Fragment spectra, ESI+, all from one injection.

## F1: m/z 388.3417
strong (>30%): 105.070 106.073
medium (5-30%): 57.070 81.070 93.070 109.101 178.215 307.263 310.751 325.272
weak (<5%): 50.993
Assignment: Small ions: 109.101 C8H13+, 105.070 C8H9+, 81.070 C6H9+. Observed at 386 s.

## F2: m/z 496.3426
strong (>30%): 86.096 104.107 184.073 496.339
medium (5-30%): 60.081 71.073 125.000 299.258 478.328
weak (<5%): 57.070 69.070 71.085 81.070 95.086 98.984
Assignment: Formula candidates: C31H46NO4+ 0.89. Top candidate: [M+H]+ of C31H45NO4. Small ions: 104.107 C5H14NO+, 86.096 C5H12N+, 60.081 C3H10N+. Commonly read as 104.107 (choline), though other structures fit. Observed at 450 s.

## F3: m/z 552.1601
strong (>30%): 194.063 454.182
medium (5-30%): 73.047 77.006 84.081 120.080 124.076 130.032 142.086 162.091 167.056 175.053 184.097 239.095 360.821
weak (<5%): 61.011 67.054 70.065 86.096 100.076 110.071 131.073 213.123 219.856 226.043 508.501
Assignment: Losses from the precursor: H3PO4 to 454.182. Small ions: 142.086 C7H12NO2+, 120.080 C8H10N+, 84.081 C5H10N+. Observed at 271 s.

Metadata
Source: Mus musculus
Acquired on: Q Exactive
Run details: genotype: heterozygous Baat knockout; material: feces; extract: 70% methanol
Data set: BAAT knockout mouse metabolome
